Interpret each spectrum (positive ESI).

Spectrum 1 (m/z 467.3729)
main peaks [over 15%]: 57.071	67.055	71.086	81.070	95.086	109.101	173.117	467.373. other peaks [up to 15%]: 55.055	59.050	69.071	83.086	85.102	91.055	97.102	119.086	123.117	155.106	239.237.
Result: Ion formula probably C28H51O5+. Confidence 0.81. Energy setting: 27.5.
Fragment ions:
55.055 = C4H7+
57.071 = C4H9+
67.055 = C5H7+
69.071 = C5H9+
71.086 = C5H11+
81.070 = C6H9+
83.086 = C6H11+
85.102 = C6H13+
91.055 = C7H7+
95.086 = C7H11+
97.102 = C7H13+
109.101 = C8H13+
119.086 = C9H11+
173.117 = C9H17O3+
239.237 = C16H31O+
467.373 = C28H51O5+ precursor

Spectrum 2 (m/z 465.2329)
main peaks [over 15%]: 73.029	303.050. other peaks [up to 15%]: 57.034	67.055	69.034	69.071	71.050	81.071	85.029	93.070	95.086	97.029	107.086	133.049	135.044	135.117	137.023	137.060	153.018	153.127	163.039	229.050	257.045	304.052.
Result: Ion formula probably C21H37O11+. Some main peaks are unassigned, so the spectrum may be mixed. Energy setting: 27.5.

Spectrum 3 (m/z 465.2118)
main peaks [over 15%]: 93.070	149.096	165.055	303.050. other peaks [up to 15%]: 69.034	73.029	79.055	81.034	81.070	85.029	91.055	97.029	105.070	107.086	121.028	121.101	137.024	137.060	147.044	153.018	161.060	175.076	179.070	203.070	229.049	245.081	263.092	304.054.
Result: Ion formula probably C24H33O9+. Confidence 0.59. Energy setting: 27.5.
Fragment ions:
69.034 = C4H5O+
73.029 = C3H5O2+
79.055 = C6H7+
81.034 = C5H5O+
81.070 = C6H9+
85.029 = C4H5O2+
91.055 = C7H7+
93.070 = C7H9+
97.029 = C5H5O2+
105.070 = C8H9+
107.086 = C8H11+
121.028 = C7H5O2+
121.101 = C9H13+
137.024 = C7H5O3+
137.060 = C8H9O2+
147.044 = C9H7O2+
149.096 = C10H13O+
153.018 = C7H5O4+
161.060 = C10H9O2+
165.055 = C9H9O3+
175.076 = C11H11O2+
179.070 = C10H11O3+
203.070 = C12H11O3+
229.049 = C13H9O4+
245.081 = C14H13O4+
263.092 = C14H15O5+

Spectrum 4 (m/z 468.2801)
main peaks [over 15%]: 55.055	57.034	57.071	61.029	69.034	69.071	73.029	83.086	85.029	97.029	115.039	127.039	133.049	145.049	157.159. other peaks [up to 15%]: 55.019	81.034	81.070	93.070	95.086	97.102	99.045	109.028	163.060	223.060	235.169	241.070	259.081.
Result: [M+NH4]+ of C21H38O10; a weak lead is CC(C)=CCCC(C)CCOC1OC(COC2OCC(O)C(O)C2O)C(O)C(O)C1O or something close to it. Confidence 0.51. Energy setting: 27.5.
Structure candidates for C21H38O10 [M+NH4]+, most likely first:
CC(C)=CCCC(C)CCOC1OC(COC2OCC(O)C(O)C2O)C(O)C(O)C1O: 0.17
none of these: 0.83
Fragment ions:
55.019 = C3H3O+
55.055 = C4H7+
57.034 = C3H5O+
57.071 = C4H9+
61.029 = C2H5O2+
69.034 = C4H5O+
69.071 = C5H9+
73.029 = C3H5O2+
81.034 = C5H5O+
81.070 = C6H9+
83.086 = C6H11+
85.029 = C4H5O2+
93.070 = C7H9+
95.086 = C7H11+
97.029 = C5H5O2+
97.102 = C7H13+
99.045 = C5H7O2+
109.028 = C6H5O2+
115.039 = C5H7O3+
127.039 = C6H7O3+
133.049 = C5H9O4+
145.049 = C6H9O4+
157.159 = C10H21O+
163.060 = C6H11O5+
223.060 = C11H11O5+
235.169 = C15H23O2+
241.070 = C11H13O6+

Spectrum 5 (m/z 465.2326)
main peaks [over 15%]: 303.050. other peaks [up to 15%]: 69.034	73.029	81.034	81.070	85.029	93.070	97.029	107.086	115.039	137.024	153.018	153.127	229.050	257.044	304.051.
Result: Ion formula probably C21H37O11+. Some main peaks are unassigned, so the spectrum may be mixed. Energy setting: 27.5.

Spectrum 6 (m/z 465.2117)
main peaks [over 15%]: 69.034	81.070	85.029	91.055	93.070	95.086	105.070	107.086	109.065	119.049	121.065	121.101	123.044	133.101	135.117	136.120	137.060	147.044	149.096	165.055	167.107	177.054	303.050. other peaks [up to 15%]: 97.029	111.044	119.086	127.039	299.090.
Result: Ion formula probably C24H33O9+. Confidence 0.89. Energy setting: 27.5.
Fragment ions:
69.034 = C4H5O+
81.070 = C6H9+
85.029 = C4H5O2+
91.055 = C7H7+
93.070 = C7H9+
95.086 = C7H11+
97.029 = C5H5O2+
105.070 = C8H9+
107.086 = C8H11+
109.065 = C7H9O+
111.044 = C6H7O2+
119.049 = C8H7O+
119.086 = C9H11+
121.065 = C8H9O+
121.101 = C9H13+
123.044 = C7H7O2+
127.039 = C6H7O3+
133.101 = C10H13+
135.117 = C10H15+
137.060 = C8H9O2+
147.044 = C9H7O2+
149.096 = C10H13O+
165.055 = C9H9O3+
167.107 = C10H15O2+
177.054 = C10H9O3+

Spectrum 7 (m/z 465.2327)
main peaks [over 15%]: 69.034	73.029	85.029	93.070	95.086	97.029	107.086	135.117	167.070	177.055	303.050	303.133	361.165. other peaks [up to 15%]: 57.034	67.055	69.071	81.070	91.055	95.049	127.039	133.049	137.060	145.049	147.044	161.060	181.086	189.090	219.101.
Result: C21H37O11+; most likely C21H36O11 as [M+H]+. No structure assigned. Confidence 0.80. Energy setting: 27.5.
Fragment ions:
57.034 = C3H5O+
67.055 = C5H7+
69.034 = C4H5O+
69.071 = C5H9+
73.029 = C3H5O2+
81.070 = C6H9+
85.029 = C4H5O2+
91.055 = C7H7+
93.070 = C7H9+
95.049 = C6H7O+
95.086 = C7H11+
97.029 = C5H5O2+
107.086 = C8H11+
127.039 = C6H7O3+
133.049 = C5H9O4+
135.117 = C10H15+
137.060 = C8H9O2+
145.049 = C6H9O4+
147.044 = C9H7O2+
161.060 = C10H9O2+
167.070 = C9H11O3+
177.055 = C10H9O3+
181.086 = C10H13O3+
189.090 = C12H13O2+
361.165 = C20H25O6+

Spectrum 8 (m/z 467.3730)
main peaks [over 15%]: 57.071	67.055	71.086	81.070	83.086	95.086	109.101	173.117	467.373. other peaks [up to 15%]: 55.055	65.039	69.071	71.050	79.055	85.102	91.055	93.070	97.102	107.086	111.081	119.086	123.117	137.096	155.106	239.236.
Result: Ion formula probably C28H51O5+. Confidence 0.81. Energy setting: 27.5.
Fragment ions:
55.055 = C4H7+
57.071 = C4H9+
67.055 = C5H7+
69.071 = C5H9+
71.050 = C4H7O+
71.086 = C5H11+
81.070 = C6H9+
83.086 = C6H11+
85.102 = C6H13+
91.055 = C7H7+
93.070 = C7H9+
95.086 = C7H11+
97.102 = C7H13+
109.101 = C8H13+
123.117 = C9H15+
155.106 = C9H15O2+
173.117 = C9H17O3+
239.236 = C16H31O+
467.373 = C28H51O5+ precursor

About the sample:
Organism listed for the study: Cinnamomum camphora
Instrument: Q Exactive
Project: Reference metabolome of Cinnamomum camphora, several tissues, redundant spectra removed
